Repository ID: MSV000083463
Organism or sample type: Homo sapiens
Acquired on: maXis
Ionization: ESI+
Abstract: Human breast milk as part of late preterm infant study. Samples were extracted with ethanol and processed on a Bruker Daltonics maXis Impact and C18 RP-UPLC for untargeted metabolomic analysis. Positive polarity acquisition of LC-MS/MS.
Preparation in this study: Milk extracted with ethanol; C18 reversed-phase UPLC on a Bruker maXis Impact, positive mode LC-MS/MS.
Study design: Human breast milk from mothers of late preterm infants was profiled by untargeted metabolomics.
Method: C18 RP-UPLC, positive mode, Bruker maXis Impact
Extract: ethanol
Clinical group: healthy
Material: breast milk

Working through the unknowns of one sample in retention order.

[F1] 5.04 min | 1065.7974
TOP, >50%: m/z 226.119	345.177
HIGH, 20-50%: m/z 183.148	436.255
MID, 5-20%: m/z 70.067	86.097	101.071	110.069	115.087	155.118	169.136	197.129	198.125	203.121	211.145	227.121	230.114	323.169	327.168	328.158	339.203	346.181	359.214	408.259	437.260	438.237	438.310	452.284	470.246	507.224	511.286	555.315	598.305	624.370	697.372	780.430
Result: Small ions: 155.118 C8H15N2O+, 115.087 C5H11N2O+, 101.071 C4H9N2O+, 86.097 C5H12N+. No confident formula. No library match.

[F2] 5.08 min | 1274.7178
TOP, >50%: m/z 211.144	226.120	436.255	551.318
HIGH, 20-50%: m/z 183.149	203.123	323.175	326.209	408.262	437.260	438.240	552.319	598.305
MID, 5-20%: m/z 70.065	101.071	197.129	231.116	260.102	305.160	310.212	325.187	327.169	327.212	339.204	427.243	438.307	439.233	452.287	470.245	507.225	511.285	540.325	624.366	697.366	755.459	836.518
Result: Small ions: 101.071 C4H9N2O+, 70.065 C4H8N+. No confident formula. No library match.

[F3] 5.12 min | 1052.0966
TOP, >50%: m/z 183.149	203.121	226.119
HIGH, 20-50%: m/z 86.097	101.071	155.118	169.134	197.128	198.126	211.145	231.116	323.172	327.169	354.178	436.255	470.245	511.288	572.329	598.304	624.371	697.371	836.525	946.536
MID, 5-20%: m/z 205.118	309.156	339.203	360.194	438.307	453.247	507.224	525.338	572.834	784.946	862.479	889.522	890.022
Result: Small ions: 169.134 C9H17N2O+, 101.071 C4H9N2O+, 86.097 C5H12N+. Commonly read as 86.097 (leucine or isoleucine immonium), though other structures fit. No confident formula. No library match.

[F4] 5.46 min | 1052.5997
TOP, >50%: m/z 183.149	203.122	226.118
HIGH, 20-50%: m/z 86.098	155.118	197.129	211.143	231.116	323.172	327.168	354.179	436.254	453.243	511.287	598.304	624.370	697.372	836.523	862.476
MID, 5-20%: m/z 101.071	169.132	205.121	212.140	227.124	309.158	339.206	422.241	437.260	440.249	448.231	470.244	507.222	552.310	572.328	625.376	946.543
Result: Small ions: 101.071 C4H9N2O+. No confident formula. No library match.

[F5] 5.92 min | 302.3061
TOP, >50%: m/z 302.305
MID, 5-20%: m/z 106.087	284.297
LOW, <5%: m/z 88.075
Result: The ion is C18H40NO2+.

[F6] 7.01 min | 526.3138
TOP, >50%: m/z 184.073 [C5H15NO4P+]	341.306 [C21H41O3+]
MID, 5-20%: m/z 155.010 [C3H8O5P+]	342.311
LOW, <5%: m/z 88.042	98.983	106.049	124.999	130.085	173.021	185.077	354.304	524.368
Result: A weak lead: LPS 18:0, C24H48NO9P, [M+H]+. Estimated probability 0.57.

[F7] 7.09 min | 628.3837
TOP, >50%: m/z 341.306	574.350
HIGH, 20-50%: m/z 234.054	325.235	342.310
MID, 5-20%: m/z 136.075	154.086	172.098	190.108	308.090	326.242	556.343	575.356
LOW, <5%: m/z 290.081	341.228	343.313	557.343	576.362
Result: Losses from the precursor: 3 H2O to 574.350. Small ions: 172.098 C8H14NO3+. No confident formula. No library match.

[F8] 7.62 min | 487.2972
TOP, >50%: m/z 319.109 [C17H20O4P+]	375.172 [C21H28O4P+]
HIGH, 20-50%: m/z 263.047 [C13H12O4P+]	376.174
MID, 5-20%: m/z 320.114	431.235 [C25H36O4P+]
LOW, <5%: m/z 264.050	321.112	337.205	375.109	432.236
Result: Tentatively CC(C)(C)c1cc2c(c(C(C)(C)C)c1)OP(=O)(O)Oc1c(cc(C(C)(C)C)cc1C(C)(C)C)C2 (C29H43O4P, [M+H]+). Likely class: Organic phosphoric acids and derivatives. Estimated probability 0.53.
Structure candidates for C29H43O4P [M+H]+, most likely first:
- CC(C)(C)c1cc2c(c(C(C)(C)C)c1)OP(=O)(O)Oc1c(cc(C(C)(C)C)cc1C(C)(C)C)C2 0.53
- CC(C)(C)c1ccc2c(C(C)(C)C)c1Cc1c(C(C)(C)C)ccc(c1C(C)(C)C)OP(=O)(O)O2 0.04
- COP1(=O)Oc2c(cc(C(C)(C)C)cc2C(C)(C)C)-c2cc(C(C)(C)C)cc(C(C)(C)C)c2O1 0.04
- CC(C)(C)c1cc2c(c(C(C)(C)C)c1)Cc1c(cc(C(C)(C)C)cc1C(C)(C)C)OP(=O)(O)O2 0.04
- not listed 0.35

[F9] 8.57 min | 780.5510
TOP, >50%: m/z 146.982 [C2H5NaO4P+]	597.485	721.479 [C39H71NaO8P+]	780.553 [C42H80NNaO8P+ (precursor)]
HIGH, 20-50%: m/z 184.074	575.504	598.491 [C33H70NNaO4P+]
MID, 5-20%: m/z 86.097 [C5H12N+]	147.985	164.993 [C2H7NaO5P+]	576.505	599.498	722.482
LOW, <5%: m/z 239.241	389.302	441.242 [C23H38O6P+]	465.235	577.500	666.489	723.484	725.556
Result: A weak lead: PC 34:2, C42H80NO8P, [M+Na]+. Estimated probability 0.61.

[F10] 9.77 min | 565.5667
TOP, >50%: m/z 282.279 [C18H36NO+]	310.311 [C20H40NO+]
HIGH, 20-50%: m/z 299.309	327.338 [C20H43N2O+]
MID, 5-20%: m/z 281.298	283.283	309.326 [C20H41N2+]	311.313	328.337	565.569 [C36H73N2O2+ (precursor)]
LOW, <5%: m/z 300.308
Result: Likely N-[2-(hexadecanoylamino)ethyl]octadecanamide, CCCCCCCCCCCCCCCCCC(=O)NCCNC(=O)CCCCCCCCCCCCCCC or a close isomer (C36H72N2O2, [M+H]+). Likely class: Fatty Acyls. Estimated probability 0.73.
Structure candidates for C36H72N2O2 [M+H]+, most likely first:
- N-[2-(hexadecanoylamino)ethyl]octadecanamide, CCCCCCCCCCCCCCCCCC(=O)NCCNC(=O)CCCCCCCCCCCCCCC 0.73
- not listed 0.27

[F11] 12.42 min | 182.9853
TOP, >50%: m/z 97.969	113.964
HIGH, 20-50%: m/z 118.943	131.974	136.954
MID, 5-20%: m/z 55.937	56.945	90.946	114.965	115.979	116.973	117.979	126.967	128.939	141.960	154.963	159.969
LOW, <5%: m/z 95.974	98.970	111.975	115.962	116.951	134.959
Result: Likely inorganic or metal-containing ion. Estimated probability 0.80.

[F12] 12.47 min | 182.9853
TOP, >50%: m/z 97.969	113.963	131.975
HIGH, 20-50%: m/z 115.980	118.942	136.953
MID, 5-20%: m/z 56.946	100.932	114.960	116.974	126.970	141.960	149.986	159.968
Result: Likely inorganic or metal-containing ion. Estimated probability 0.80.
